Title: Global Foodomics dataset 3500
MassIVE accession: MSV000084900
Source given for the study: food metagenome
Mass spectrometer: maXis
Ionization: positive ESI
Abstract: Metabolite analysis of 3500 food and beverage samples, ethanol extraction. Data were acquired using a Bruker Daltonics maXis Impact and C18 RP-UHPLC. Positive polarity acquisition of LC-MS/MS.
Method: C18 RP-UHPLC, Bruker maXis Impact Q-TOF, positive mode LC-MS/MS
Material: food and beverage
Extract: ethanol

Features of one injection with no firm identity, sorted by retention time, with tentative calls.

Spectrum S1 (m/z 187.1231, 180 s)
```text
103.0548:22 C8H7+ (loss of C4H8N2)
130.0664:14
143.0730:100 C10H9N+•
144.0782:25
154.0673:29
155.0734:35 C11H9N+•
158.0966:93 C11H12N+ (loss of CH3N)
159.1011:11
168.0827:13
170.0963:36 C12H12N+ (loss of NH3)
```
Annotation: Tentatively Tetrahydroharman, CC1NCCc2c1[nH]c1ccccc21 (C12H14N2, [M+H]+).
Possible structures for C12H14N2 [M+H]+ (probability): Tetrahydroharman, CC1NCCc2c1[nH]c1ccccc21: 0.62; 1-methyl-2,3,4,5-tetrahydro-1H-pyrido[4,3-b]indole, CC1NCCc2[nH]c3ccccc3c21: 0.06; other: 0.32

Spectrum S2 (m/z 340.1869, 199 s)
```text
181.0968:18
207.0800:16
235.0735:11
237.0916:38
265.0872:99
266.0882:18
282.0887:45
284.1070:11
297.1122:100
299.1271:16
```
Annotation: The ion is C16H26N3O5+. A better scan would help confirm this. Some main peaks are unassigned, so the spectrum may be mixed.

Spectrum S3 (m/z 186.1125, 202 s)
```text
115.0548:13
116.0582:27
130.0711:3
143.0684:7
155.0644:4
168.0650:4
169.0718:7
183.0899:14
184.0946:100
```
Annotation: The ion is C9H16NO3+. A better scan would help confirm this. Some main peaks are unassigned, so the spectrum may be mixed.

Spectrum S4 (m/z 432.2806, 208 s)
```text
89.0605:49 C4H9O2+ (*CCOCCO)
133.0854:100 C6H13O3+ (*CCOCCOCCO)
134.0909:8
177.1122:31 C8H17O4+ (*CCOCCOCCOCCO)
178.1178:5
221.1391:5 C10H21O5+ (*CCOCCOCCOCCOCCO)
265.1682:5
283.1865:4
371.2285:4 C16H35O9+ (*OCCOCCOCCOCCOCCOCCOCCOCCO)
415.2536:21 C18H39O10+ (loss of NH3)
```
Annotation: Likely Nonaethylene glycol, OCCOCCOCCOCCOCCOCCOCCOCCOCCO (C18H38O10, [M+NH4]+).
Possible structures for C18H38O10 [M+NH4]+ (probability): Nonaethylene glycol, OCCOCCOCCOCCOCCOCCOCCOCCOCCO: 0.86; other: 0.14

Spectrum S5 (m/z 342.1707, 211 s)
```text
205.0670:6
233.0594:18
237.0904:26 C16H13O2+ (loss of C4H11NO2)
250.0632:5
265.0859:100 C17H13O3+ (loss of C3H11NO)
266.0899:19
282.0880:7
297.1115:50 C18H17O4+ (loss of C2H7N)
298.1161:9
342.1714:6 C20H24NO4+ precursor
```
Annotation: The ion is C20H24NO4+.
Possible structures for C20H23NO4 [M+H]+ (probability): Magnoflorine, COc1cc2c3c(c1[O-])-c1c(ccc(OC)c1O)CC3[N+](C)(C)CC2: 0.30; other: 0.70

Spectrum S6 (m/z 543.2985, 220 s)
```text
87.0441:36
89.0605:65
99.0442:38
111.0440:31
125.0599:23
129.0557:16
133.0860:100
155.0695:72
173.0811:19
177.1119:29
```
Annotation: Low-mass fragments fit 173.0811 C8H13O4+, 133.0860 C6H13O3+, 125.0599 C7H9O2+, 111.0440 C6H7O2+, 99.0442 C5H7O2+, 87.0441 C4H7O2+. Possible markers: 133.0860 (polyethylene glycol unit).

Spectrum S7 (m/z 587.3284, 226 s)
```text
87.0450:19 C4H7O2+
89.0598:61 C4H9O2+
99.0443:31 C5H7O2+
111.0437:27 C6H7O2+
125.0600:20 C7H9O2+
131.0689:14
133.0855:100 C6H13O3+
155.0700:45 C8H11O3+
177.1118:32 C8H17O4+
199.0960:15 C10H15O4+
```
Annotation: Likely formula C26H50O14 ([M+H]+, ion C26H51O14+).

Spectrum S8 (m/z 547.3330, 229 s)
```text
87.0452:6
89.0604:78 C4H9O2+ (*CCOCCO)
90.0657:7
120.0799:6
131.0729:11
133.0859:100 C6H13O3+ (*CCOCCOCCO)
134.0913:10
177.1130:37 C8H17O4+ (*CCOCCOCCOCCO)
327.0733:5
```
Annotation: Likely dodecaethylene glycol, OCCOCCOCCOCCOCCOCCOCCOCCOCCOCCOCCOCCO (C24H50O13, [M+H]+).
Possible structures for C24H50O13 [M+H]+ (probability): dodecaethylene glycol, OCCOCCOCCOCCOCCOCCOCCOCCOCCOCCOCCOCCO: 0.82; other: 0.18

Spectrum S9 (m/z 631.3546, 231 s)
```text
87.0444:16 C4H7O2+
89.0600:53 C4H9O2+
99.0445:20 C5H7O2+
111.0443:17 C6H7O2+
125.0591:13 C7H9O2+
133.0856:100 C6H13O3+
155.0707:45 C8H11O3+
173.0798:12
177.1122:30 C8H17O4+
631.3555:15 C28H55O15+ precursor
```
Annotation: Likely formula C28H54O15 ([M+H]+, ion C28H55O15+).
Possible structures for C28H54O15 [M+H]+ (probability): OCCOCCOCCOCCOCCOCCOC1COC2C(OCCOCCOCCOCCOCCO)COC12 (in silico): 0.05; O=C(O)CCCCC(=O)OCCOCCOCCOCCOCCOCCOCCOCCOCCOCCOCCO: 0.04; O=C(CCCCC(=O)OCCOCCOCCOCCOCCOCCO)OCCOCCOCCOCCOCCO (in silico): 0.03; other: 0.88

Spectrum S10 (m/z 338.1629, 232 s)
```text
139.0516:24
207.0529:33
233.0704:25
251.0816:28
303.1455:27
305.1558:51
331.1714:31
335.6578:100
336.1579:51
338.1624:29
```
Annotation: Unassigned.

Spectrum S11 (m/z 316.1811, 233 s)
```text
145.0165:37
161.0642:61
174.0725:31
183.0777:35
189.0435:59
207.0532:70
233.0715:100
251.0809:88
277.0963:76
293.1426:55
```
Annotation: Probably not a sample metabolite as such: calcium adduct ion, CaC15H29N2ONa+.

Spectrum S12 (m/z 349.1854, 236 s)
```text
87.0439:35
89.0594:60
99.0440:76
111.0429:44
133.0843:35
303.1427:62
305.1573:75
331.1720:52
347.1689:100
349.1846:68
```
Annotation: Neutral losses: C2H6O to 303.1427. Low-mass fragments fit 99.0440 C5H7O2+, 89.0594 C4H9O2+, 87.0439 C4H7O2+. Possible markers: 89.0594 (polyethylene glycol unit).

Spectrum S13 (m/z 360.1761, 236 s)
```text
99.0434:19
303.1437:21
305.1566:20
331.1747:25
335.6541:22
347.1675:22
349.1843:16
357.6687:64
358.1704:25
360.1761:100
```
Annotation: Not annotated.

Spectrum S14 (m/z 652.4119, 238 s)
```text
89.0603:46 C4H9O2+ (*CCOCCO)
133.0858:100 C6H13O3+ (*CCOCCOCCO)
134.0893:7
175.0962:5 C8H15O4+
177.1122:43 C8H17O4+ (*CCOCCOCCOCCO)
178.1157:5
221.1385:10 C10H21O5+ (*CCOCCOCCOCCOCCO)
635.3845:26 C28H59O15+ (loss of NH3)
636.3868:9
652.4108:15 C28H62NO15+ precursor
```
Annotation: Likely HO-PEG14-OH, OCCOCCOCCOCCOCCOCCOCCOCCOCCOCCOCCOCCOCCOCCO (C28H58O15, [M+NH4]+).
Possible structures for C28H58O15 [M+NH4]+ (probability): HO-PEG14-OH, OCCOCCOCCOCCOCCOCCOCCOCCOCCOCCOCCOCCOCCOCCO: 0.86; other: 0.14

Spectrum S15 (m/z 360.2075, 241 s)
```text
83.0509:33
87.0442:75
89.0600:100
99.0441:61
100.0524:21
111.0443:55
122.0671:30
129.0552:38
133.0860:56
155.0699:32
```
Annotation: Low-mass fragments fit 155.0699 C8H11O3+, 133.0860 C6H13O3+, 129.0552 C6H9O3+, 111.0443 C6H7O2+, 99.0441 C5H7O2+, 89.0600 C4H9O2+, 87.0442 C4H7O2+. Possible markers: 133.0860 (polyethylene glycol unit), 89.0600 (polyethylene glycol unit).

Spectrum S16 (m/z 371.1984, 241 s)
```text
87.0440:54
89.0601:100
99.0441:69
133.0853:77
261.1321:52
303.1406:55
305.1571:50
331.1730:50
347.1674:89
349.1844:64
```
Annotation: Low-mass fragments fit 99.0441 C5H7O2+, 89.0601 C4H9O2+, 87.0440 C4H7O2+. Possible markers: 89.0601 (polyethylene glycol unit).

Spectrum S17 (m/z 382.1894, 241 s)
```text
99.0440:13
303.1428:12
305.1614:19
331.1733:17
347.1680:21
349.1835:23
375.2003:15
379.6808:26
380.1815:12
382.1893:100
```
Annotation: Low-mass fragments fit 99.0440 C5H7O2+.

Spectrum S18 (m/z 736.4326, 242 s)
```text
89.0603:52 C4H9O2+
99.0427:17
111.0436:16 C6H7O2+
125.0602:15 C7H9O2+
133.0862:100 C6H13O3+
155.0699:33 C8H11O3+
177.1116:39 C8H17O4+
719.4039:46
720.4085:19
736.4328:28 C32H66NO17+ precursor
```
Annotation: Tentative composition C32H66NO17+.

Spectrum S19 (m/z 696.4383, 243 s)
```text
89.0599:45 C4H9O2+ (*CCOCCO)
131.0697:7 C6H11O3+
133.0857:100 C6H13O3+ (*CCOCCOCCO)
175.0952:5
177.1124:48 C8H17O4+ (*CCOCCOCCOCCO)
178.1159:5
221.1400:9
679.4101:24 C30H63O16+ (loss of NH3)
680.4129:9
696.4403:22 C30H66NO16+ precursor
```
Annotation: Likely HO-PEG15-OH, OCCOCCOCCOCCOCCOCCOCCOCCOCCOCCOCCOCCOCCOCCOCCO (C30H62O16, [M+NH4]+).
Possible structures for C30H62O16 [M+NH4]+ (probability): HO-PEG15-OH, OCCOCCOCCOCCOCCOCCOCCOCCOCCOCCOCCOCCOCCOCCOCCO: 0.76; other: 0.24

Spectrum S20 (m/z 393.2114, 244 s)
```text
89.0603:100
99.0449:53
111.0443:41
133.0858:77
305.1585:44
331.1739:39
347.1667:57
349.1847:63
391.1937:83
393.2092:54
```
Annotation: Low-mass fragments fit 133.0858 C6H13O3+, 111.0443 C6H7O2+, 89.0603 C4H9O2+. Possible markers: 133.0858 (polyethylene glycol unit), 89.0603 (polyethylene glycol unit).

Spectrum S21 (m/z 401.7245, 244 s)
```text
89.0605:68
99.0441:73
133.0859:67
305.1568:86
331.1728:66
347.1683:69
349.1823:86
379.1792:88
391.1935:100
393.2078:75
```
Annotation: Low-mass fragments fit 133.0859 C6H13O3+, 99.0441 C5H7O2+. Possible markers: 133.0859 (polyethylene glycol unit).

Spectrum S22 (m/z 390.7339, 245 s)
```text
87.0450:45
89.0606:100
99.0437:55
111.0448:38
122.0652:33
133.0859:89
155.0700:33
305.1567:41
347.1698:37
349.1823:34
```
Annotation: Low-mass fragments fit 155.0700 C8H11O3+, 133.0859 C6H13O3+, 99.0437 C5H7O2+. Possible markers: 133.0859 (polyethylene glycol unit).

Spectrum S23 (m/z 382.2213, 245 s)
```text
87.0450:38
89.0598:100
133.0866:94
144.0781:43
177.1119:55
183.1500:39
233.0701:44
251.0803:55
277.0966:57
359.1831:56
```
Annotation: Low-mass fragments fit 89.0598 C4H9O2+. Possible markers: 89.0598 (polyethylene glycol unit).

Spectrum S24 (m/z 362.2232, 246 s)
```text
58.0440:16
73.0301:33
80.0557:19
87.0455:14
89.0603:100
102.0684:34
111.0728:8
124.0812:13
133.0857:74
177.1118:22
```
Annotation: Low-mass fragments fit 133.0857 C6H13O3+. Possible markers: 133.0857 (polyethylene glycol unit).

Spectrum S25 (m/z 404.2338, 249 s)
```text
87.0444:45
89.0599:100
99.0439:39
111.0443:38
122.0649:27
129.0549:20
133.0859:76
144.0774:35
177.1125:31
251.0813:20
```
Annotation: Low-mass fragments fit 133.0859 C6H13O3+, 129.0549 C6H9O3+, 111.0443 C6H7O2+, 99.0439 C5H7O2+, 89.0599 C4H9O2+, 87.0444 C4H7O2+. Possible markers: 133.0859 (polyethylene glycol unit), 89.0599 (polyethylene glycol unit).

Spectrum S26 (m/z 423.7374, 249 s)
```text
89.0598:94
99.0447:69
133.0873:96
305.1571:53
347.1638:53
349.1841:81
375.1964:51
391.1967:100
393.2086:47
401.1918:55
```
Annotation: Low-mass fragments fit 89.0598 C4H9O2+. Possible markers: 89.0598 (polyethylene glycol unit).

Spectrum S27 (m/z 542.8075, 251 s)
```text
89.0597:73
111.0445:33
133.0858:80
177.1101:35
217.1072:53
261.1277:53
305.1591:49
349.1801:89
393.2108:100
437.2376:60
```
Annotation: Low-mass fragments fit 133.0858 C6H13O3+, 111.0445 C6H7O2+, 89.0597 C4H9O2+. Possible markers: 133.0858 (polyethylene glycol unit), 89.0597 (polyethylene glycol unit).

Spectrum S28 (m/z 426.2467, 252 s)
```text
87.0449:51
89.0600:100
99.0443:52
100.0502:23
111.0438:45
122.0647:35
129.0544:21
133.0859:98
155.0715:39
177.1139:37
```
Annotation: Low-mass fragments fit 133.0859 C6H13O3+, 129.0544 C6H9O3+, 111.0438 C6H7O2+, 99.0443 C5H7O2+, 89.0600 C4H9O2+. Possible markers: 133.0859 (polyethylene glycol unit), 89.0600 (polyethylene glycol unit).

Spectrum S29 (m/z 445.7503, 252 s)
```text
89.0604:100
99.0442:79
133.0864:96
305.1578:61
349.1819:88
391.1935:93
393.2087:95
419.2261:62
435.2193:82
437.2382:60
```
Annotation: Low-mass fragments fit 133.0864 C6H13O3+, 99.0442 C5H7O2+. Possible markers: 133.0864 (polyethylene glycol unit).

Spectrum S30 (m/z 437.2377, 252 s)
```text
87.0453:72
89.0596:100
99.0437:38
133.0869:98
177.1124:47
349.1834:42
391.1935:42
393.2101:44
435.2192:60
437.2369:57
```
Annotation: Low-mass fragments fit 99.0437 C5H7O2+, 89.0596 C4H9O2+. Possible markers: 89.0596 (polyethylene glycol unit).

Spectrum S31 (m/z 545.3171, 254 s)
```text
87.0438:16 C4H7O2+
89.0601:55 C4H9O2+
99.0431:9
111.0450:10 C6H7O2+
133.0854:69 C6H13O3+
137.0603:8 C8H9O2+
155.0701:16 C8H11O3+
177.1109:16
243.1219:13 C12H19O5+
271.0604:100
```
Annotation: Tentative composition C24H49O13+. The call may need more than this one scan.
Possible structures for C24H48O13 [M+H]+ (probability): CC(=O)OCCOCCOCCOCCOCCOCCOCCOCCOCCOCCOCCO (in silico): 0.11; other: 0.89

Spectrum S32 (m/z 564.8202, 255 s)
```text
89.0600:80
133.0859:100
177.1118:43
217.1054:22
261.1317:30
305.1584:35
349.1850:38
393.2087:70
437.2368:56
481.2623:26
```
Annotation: Low-mass fragments fit 133.0859 C6H13O3+, 89.0600 C4H9O2+. Possible markers: 133.0859 (polyethylene glycol unit), 89.0600 (polyethylene glycol unit).

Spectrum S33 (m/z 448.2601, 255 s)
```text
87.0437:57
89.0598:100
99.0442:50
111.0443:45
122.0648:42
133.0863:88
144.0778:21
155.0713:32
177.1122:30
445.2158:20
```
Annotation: Low-mass fragments fit 133.0863 C6H13O3+, 111.0443 C6H7O2+, 99.0442 C5H7O2+, 89.0598 C4H9O2+, 87.0437 C4H7O2+. Possible markers: 133.0863 (polyethylene glycol unit), 89.0598 (polyethylene glycol unit).

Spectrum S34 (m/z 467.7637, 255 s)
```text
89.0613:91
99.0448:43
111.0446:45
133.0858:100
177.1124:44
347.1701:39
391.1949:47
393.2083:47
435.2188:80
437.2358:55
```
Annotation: Low-mass fragments fit 133.0858 C6H13O3+, 111.0446 C6H7O2+. Possible markers: 133.0858 (polyethylene glycol unit).
